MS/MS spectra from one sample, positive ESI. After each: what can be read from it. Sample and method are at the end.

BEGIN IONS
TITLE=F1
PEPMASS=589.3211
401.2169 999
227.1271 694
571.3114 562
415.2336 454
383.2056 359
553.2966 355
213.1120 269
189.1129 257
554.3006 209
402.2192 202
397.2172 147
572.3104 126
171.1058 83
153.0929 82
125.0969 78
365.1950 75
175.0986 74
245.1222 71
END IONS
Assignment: Ion formula probably C29H49O12+. Retention time: 294 s.
Peak formulas, by exact mass: 571.3114 C29H47O11+; 415.2336 C21H35O8+; 401.2169 C20H33O8+; 383.2056 C20H31O7+; 365.1950 C20H29O6+; 227.1271 C12H19O4+; 213.1120 C11H17O4+; 189.1129 C9H17O4+; 125.0969 C8H13O+

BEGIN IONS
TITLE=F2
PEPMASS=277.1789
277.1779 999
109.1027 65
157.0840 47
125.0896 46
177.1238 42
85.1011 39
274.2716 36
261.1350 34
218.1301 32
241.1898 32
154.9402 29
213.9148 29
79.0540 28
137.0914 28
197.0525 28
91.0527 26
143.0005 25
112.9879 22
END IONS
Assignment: Ion formula probably C17H25O3+. This scan alone may not settle the call. Retention time: 279 s.

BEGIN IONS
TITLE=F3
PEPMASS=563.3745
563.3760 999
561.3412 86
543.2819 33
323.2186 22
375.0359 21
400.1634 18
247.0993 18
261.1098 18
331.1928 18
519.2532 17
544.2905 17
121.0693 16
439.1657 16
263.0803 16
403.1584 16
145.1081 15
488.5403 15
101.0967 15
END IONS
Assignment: The ion is C27H56NaO10+. Another ion of the same compound would help confirm this. Retention time: 277 s.

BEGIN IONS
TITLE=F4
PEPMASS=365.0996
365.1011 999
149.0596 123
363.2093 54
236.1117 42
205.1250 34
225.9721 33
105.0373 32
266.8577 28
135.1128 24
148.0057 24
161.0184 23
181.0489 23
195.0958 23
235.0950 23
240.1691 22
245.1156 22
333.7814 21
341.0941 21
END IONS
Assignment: Ion formula probably C19H18NaO6+. Retention time: 298 s.

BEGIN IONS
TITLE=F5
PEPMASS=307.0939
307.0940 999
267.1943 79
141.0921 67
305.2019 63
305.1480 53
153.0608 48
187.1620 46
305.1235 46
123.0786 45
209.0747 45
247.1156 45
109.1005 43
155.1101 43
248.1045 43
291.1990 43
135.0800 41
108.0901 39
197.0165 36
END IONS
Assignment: Ion formula probably C17H16NaO4+. Retention time: 293 s.

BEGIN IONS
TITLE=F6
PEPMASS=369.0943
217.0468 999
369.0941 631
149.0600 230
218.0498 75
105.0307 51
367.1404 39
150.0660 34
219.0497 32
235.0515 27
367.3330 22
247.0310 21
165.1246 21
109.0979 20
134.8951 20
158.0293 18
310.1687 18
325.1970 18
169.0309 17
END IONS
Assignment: Ion formula probably C18H18NaO7+. This scan alone may not settle the call. Confidence 0.81. Retention time: 296 s.
Peak formulas, by exact mass: 369.0941 C18H18NaO7+ precursor; 217.0468 C10H10NaO4+; 149.0600 C9H9O2+; 105.0307 C5H6NaO+

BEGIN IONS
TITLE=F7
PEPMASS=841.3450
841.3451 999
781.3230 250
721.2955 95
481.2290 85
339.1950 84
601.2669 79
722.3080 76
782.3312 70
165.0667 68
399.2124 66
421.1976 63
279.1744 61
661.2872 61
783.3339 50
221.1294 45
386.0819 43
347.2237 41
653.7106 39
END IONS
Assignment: Ion formula probably C38H58NaO19+. This scan alone may not settle the call. Confidence 0.81. Retention time: 296 s.
Peak formulas, by exact mass: 841.3451 C38H58NaO19+ precursor; 781.3230 C36H54NaO17+; 722.3080 C34H51NaO15+•; 481.2290 C21H37O12+; 421.1976 C24H30NaO5+; 339.1950 C22H27O3+; 279.1744 C20H23O+

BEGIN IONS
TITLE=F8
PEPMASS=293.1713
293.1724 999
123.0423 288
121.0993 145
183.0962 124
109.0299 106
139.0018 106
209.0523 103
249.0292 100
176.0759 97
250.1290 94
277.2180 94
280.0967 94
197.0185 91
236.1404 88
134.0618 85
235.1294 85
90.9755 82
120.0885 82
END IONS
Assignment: Ion formula probably C15H26NaO4+. This scan alone may not settle the call. Retention time: 278 s.

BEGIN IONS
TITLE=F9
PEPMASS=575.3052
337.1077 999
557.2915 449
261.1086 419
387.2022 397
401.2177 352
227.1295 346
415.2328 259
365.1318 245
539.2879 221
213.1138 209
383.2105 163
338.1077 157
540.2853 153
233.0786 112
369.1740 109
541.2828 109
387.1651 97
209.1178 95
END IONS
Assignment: Ion formula probably C28H47O12+. This scan alone may not settle the call. Retention time: 284 s.

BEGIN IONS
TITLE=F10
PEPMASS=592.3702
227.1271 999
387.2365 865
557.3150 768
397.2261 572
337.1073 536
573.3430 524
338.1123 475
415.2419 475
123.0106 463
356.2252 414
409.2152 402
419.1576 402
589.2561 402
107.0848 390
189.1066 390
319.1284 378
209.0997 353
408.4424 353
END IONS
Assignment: The ion is C29H54NO11+. This scan alone may not settle the call. Retention time: 301 s.

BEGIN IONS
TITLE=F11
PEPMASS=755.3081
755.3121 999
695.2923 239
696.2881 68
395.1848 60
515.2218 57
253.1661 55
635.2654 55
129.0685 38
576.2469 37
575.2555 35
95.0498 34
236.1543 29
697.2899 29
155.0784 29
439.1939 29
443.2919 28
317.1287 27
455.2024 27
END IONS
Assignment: Ion formula probably C34H52NaO17+. This scan alone may not settle the call. Confidence 0.82. Retention time: 287 s.
Peak formulas, by exact mass: 755.3121 C34H52NaO17+ precursor; 695.2923 C34H47O15+; 575.2555 C23H43O16+; 515.2218 C26H36NaO9+; 455.2024 C24H32NaO7+; 395.1848 C24H27O5+; 95.0498 C6H7O+

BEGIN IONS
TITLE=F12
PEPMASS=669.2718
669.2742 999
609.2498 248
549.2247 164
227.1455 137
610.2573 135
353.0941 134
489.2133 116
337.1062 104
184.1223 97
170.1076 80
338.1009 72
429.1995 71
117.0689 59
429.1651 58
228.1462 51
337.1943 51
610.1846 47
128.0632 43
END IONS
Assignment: Ion formula probably C30H46NaO15+. This scan alone may not settle the call. Retention time: 275 s.

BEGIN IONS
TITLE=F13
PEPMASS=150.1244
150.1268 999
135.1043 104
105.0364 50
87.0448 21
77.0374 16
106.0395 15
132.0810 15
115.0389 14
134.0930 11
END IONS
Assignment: Formula: undetermined. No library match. Retention time: 290 s.

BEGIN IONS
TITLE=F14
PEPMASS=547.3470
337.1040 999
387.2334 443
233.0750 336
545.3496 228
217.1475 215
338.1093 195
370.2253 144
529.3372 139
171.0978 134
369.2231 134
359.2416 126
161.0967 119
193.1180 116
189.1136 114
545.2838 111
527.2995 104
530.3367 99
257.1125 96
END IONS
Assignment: Ion formula probably C28H51O10+. This scan alone may not settle the call. Much of the strong signal is not assigned to this ion. Retention time: 295 s.

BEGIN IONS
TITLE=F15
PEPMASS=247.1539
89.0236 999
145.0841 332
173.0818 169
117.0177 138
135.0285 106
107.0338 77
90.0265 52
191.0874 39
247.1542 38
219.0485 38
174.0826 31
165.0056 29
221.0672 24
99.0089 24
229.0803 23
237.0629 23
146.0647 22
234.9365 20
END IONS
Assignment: Likely formula C12H22O5 ([M+H]+, ion C12H23O5+). This scan alone may not settle the call. Confidence 0.93. Retention time: 282 s.
Peak formulas, by exact mass: 247.1542 C12H23O5+ precursor; 135.0285 C4H7O5+; 117.0177 C4H5O4+; 107.0338 C3H7O4+; 89.0236 C3H5O3+
Ranked candidates for C12H22O5 [M+H]+: 17% dibutyl (s)-malate, CCCCOC(=O)CC(O)C(=O)OCCCC; 5% butyl 2-(2-butoxy-2-oxoethoxy)acetate, CCCCOC(=O)COCC(=O)OCCCC; 78% none of these

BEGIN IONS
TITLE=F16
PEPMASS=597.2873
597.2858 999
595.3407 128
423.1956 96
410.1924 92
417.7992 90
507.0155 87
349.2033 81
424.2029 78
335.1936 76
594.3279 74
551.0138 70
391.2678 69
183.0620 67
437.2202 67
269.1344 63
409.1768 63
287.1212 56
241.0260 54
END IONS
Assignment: Ion formula probably C28H46NaO12+. Another ion of the same compound would help confirm this. Retention time: 284 s.

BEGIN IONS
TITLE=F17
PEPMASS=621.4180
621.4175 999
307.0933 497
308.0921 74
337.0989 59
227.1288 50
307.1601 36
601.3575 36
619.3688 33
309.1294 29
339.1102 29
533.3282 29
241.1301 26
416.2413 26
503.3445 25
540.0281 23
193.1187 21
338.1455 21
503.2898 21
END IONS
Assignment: Ion formula probably C30H62NaO11+. Another ion of the same compound would help confirm this. Retention time: 292 s.

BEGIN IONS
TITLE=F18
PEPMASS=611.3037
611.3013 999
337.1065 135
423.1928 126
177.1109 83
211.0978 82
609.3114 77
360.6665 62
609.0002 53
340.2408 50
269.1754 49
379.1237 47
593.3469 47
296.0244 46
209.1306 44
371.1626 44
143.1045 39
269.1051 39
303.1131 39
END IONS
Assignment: The ion is C29H48NaO12+. This scan alone may not settle the call. Retention time: 295 s.

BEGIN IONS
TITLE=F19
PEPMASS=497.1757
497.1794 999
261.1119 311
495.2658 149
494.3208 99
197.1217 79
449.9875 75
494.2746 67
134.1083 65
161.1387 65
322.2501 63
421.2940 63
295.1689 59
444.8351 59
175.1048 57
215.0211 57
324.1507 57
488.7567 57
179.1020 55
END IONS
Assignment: Ion formula probably C25H30NaO9+. This scan alone may not settle the call. Retention time: 291 s.

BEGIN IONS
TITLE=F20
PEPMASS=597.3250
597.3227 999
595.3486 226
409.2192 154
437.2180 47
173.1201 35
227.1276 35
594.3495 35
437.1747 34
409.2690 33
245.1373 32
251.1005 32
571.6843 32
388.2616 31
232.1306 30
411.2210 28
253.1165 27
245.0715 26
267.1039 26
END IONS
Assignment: The ion is C29H50NaO11+. This scan alone may not settle the call. Retention time: 301 s.

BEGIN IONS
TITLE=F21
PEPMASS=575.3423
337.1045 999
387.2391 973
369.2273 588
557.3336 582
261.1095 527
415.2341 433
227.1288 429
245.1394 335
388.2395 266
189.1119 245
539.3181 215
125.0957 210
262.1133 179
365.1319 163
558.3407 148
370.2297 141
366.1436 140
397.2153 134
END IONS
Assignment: Ion formula probably C29H51O11+. Confidence 0.81. Retention time: 299 s.
Peak formulas, by exact mass: 558.3407 C29H50O10+•; 557.3336 C29H49O10+; 539.3181 C29H47O9+; 415.2341 C21H35O8+; 387.2391 C20H35O7+; 369.2273 C20H33O6+; 245.1394 C12H21O5+; 189.1119 C9H17O4+; 125.0957 C8H13O+

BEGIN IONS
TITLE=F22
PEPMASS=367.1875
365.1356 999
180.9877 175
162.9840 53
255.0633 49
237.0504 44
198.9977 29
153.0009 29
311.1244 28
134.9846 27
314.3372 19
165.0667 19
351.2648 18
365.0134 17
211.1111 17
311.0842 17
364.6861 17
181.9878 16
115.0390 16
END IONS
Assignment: Ion formula probably C16H32O7P+. This scan alone may not settle the call. Much of the strong signal is not assigned to this ion. Retention time: 301 s.

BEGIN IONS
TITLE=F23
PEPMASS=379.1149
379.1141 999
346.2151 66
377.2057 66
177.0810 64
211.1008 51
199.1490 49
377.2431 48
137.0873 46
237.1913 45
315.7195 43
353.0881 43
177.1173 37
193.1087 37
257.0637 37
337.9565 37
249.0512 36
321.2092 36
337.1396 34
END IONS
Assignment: Ion formula probably C20H20NaO6+. This scan alone may not settle the call. Retention time: 298 s.

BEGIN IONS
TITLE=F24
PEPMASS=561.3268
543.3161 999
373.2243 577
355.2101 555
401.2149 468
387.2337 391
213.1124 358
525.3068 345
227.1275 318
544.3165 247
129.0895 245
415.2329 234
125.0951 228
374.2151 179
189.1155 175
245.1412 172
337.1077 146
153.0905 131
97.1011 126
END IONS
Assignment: Ion formula probably C28H49O11+. Retention time: 288 s.
Peak formulas, by exact mass: 543.3161 C28H47O10+; 525.3068 C28H45O9+; 415.2329 C21H35O8+; 401.2149 C20H33O8+; 355.2101 C19H31O6+; 227.1275 C12H19O4+; 213.1124 C11H17O4+; 153.0905 C9H13O2+; 125.0951 C8H13O+; 97.1011 C7H13+

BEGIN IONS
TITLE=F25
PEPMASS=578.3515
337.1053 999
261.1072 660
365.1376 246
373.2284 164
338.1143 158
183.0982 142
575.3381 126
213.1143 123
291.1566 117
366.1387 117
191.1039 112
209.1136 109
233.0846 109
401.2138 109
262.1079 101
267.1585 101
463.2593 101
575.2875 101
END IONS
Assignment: Ion formula probably C28H52NO11+. Another ion of the same compound would help confirm this. Much of the strong signal is not assigned to this ion. Retention time: 289 s.

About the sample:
Source: Homo sapiens
Instrument: maXis
Sample: material: feces
Dataset: Danone fermentation study
MassIVE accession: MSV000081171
